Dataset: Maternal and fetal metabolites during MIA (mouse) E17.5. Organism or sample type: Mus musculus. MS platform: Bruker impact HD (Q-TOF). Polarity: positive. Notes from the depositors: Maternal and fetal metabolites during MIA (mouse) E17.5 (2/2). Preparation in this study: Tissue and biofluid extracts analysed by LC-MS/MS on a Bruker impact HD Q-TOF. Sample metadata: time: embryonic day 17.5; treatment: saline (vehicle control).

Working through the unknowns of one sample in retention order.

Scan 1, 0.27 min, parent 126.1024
97.074/11
109.075/40 [C6H9N2+ (loss of NH3)]
126.103/100 [C6H12N3+ precursor]
Call: Ion formula C6H12N3+; adduct and structure open.
Chance of each structure for C6H11N3 [M+H]+: 4-Methylhistamine, Cc1[nH]cnc1CCN (0.16) | 1-Methylhistamine, Cn1cnc(CCN)c1 (0.14) | not listed (0.70)

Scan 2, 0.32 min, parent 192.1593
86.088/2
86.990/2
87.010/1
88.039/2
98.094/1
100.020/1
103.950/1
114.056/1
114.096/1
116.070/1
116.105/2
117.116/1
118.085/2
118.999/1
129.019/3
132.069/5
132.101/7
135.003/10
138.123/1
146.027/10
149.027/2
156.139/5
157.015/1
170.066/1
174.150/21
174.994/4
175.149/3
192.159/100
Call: Tentatively Triisopropanolamine, CC(O)CN(CC(C)O)CC(C)O (C9H21NO3, [M+H]+).

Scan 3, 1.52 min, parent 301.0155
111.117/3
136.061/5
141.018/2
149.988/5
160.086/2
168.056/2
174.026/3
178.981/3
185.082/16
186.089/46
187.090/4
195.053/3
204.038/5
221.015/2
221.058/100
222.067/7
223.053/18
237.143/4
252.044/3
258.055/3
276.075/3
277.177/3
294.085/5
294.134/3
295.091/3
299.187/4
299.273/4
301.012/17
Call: Neutral losses: SO3 to 221.058. Formula candidates: C10H10ClN4O3S+ (47% of fragment height).

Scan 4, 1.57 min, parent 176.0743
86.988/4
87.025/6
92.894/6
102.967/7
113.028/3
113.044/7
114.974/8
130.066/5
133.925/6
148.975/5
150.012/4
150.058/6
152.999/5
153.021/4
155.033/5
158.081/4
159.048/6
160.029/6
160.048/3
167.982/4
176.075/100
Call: Ion formula C7H14NO2S+; adduct and structure open. A better scan would help confirm this.

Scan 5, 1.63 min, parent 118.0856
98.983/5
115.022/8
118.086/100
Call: Tentative composition C5H12NO2+. A better scan would help confirm this.

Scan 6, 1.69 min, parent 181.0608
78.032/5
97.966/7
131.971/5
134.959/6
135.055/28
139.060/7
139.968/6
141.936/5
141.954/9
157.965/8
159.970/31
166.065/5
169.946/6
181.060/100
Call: Likely formula C8H8N2O3 ([M+H]+, ion C8H9N2O3+).

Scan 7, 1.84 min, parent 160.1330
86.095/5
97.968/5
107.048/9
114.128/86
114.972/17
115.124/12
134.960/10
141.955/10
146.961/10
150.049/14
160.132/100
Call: Neutral losses: CH2O2 to 114.128. By mass alone: 115.124 C6H15N2+, 114.128 C7H16N+.

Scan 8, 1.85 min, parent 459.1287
129.101/11
133.971/11
144.118/10
148.119/10
155.072/17
161.061/12
182.050/74
208.029/60
209.125/12 [C6H17N4O4+]
213.068/10 [C9H13N2O2S+]
224.027/10
239.149/15
268.923/10
273.148/11
274.027/10
292.984/10 [C6H5N4O8S+]
308.050/11 [C12H10N3O7+]
315.970/17
320.201/11
327.087/100 [C11H15N6O4S+]
328.070/10
328.099/14
347.673/14
351.073/11
368.046/21
379.229/12
404.296/11
457.180/17
Call: Tentative composition C16H23N6O8S+.
Chance of each structure for C16H22N6O8S [M+H]+: CSc1nc(NC(=O)NC(C(=O)O)C(C)O)c2ncn(C3OC(CO)C(O)C3O)c2n1 (0.39) | CSc1nc(NC(=O)NC(C(=O)O)C(C)O)c2ncn(C3(CO)OCC(O)C3O)c2n1 (0.06) | CSc1nc(NC(=O)NC(C(=O)O)C(C)O)c2ncn(C3(O)COC(CO)C3O)c2n1 (0.05) | CSc1ncc2nc(NC(=O)NC(C(=O)O)C(C)O)n(C3OC(CO)C(O)C3O)c2n1 (0.04) | not listed (0.46)

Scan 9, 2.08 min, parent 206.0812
118.065/13 [C8H8N+ (loss of C3H4O3)]
119.069/4
130.068/22
131.076/5
140.045/4
143.071/3
144.000/4
144.089/8
146.058/25
147.062/5
160.076/52 [C10H10NO+ (loss of CH2O2)]
162.007/5
165.069/11
166.163/4
170.057/26
188.072/33 [C11H10NO2+ (loss of H2O)]
189.071/4
206.080/100 [C11H12NO3+ precursor]
Call: Tentatively Indolelactic acid, O=C(O)C(O)Cc1c[nH]c2ccccc12 (C11H11NO3, [M+H]+). Class: Indoles and derivatives. A better scan would help confirm this.
Chance of each structure for C11H11NO3 [M+H]+: Indolelactic acid, O=C(O)C(O)Cc1c[nH]c2ccccc12 (0.60) | 2-hydroxy-3-(1H-indol-7-yl)propanoic acid, O=C(O)C(O)Cc1cccc2cc[nH]c12 (0.09) | not listed (0.31)

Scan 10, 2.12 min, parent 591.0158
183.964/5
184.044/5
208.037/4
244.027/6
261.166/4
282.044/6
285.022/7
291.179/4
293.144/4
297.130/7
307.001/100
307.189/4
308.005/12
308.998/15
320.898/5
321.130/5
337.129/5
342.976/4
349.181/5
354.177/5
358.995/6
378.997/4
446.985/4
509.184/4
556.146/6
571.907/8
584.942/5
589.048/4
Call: Ion formula C20H18Cl2N8NaO4S2+; adduct and structure open. A better scan would help confirm this.

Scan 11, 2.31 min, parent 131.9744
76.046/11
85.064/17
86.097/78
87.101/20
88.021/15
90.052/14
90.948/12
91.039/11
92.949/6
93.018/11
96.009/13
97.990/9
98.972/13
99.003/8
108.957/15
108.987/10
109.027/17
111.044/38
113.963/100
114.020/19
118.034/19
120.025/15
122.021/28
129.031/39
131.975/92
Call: Neutral losses: H2O to 113.963.

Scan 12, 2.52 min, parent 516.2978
121.099/7
126.021/35 [C2H8NO3S+]
142.038/8
148.006/8 [C4H6NO3S+]
159.114/12
183.119/8 [C11H19S+]
199.144/11
218.024/7
227.135/12
229.158/11 [C16H21O+]
262.111/9 [C11H20NO4S+]
295.255/7
302.143/10 [C14H24NO4S+]
319.242/12 [C24H31+]
337.257/38
338.255/8 [C16H36NO6+]
450.970/9
460.171/7
462.220/15
462.267/100 [C26H40NO4S+ (loss of 3 H2O)]
463.272/28
464.262/14
475.001/8
480.274/45 [C26H42NO5S+ (loss of 2 H2O)]
481.276/13
498.287/21 [C26H44NO6S+ (loss of H2O)]
508.656/8
516.295/13 [C26H46NO7S+ precursor]
Call: Tentatively Taurocholic acid, CC(CCC(=O)NCCS(=O)(=O)O)C1CCC2C3C(O)CC4CC(O)CCC4(C)C3CC(O)C12C or a related isomer (C26H45NO7S, [M+H]+). Class: Steroids and steroid derivatives.
Chance of each structure for C26H45NO7S [M+H]+: taurohyocholic acid, CC(CCC(=O)NCCS(=O)(=O)O)C1CCC2C3C(O)C(O)C4CC(O)CCC4(C)C3CCC12C (0.09) | Taurocholic acid, CC(CCC(=O)NCCS(=O)(=O)O)C1CCC2C3C(O)CC4CC(O)CCC4(C)C3CC(O)C12C (0.05) | CC(CCC(=O)NCCS(=O)(=O)O)C1CCC2C3(O)CCC4CC(O)CCC4(C)C3CC(O)C12C (0.03) | not listed (0.83)

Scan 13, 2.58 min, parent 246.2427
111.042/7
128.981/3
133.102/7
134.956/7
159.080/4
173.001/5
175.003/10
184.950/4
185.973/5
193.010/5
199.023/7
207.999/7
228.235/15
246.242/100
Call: Tentative composition C14H32NO2+. A better scan would help confirm this.

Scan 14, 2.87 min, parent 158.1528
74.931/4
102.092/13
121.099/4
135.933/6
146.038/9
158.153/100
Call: Tentative composition C9H20NO+. A better scan would help confirm this.

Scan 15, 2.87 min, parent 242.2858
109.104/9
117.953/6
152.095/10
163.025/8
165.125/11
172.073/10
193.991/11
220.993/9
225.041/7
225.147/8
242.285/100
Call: Tentative composition C16H36N+. A better scan would help confirm this.
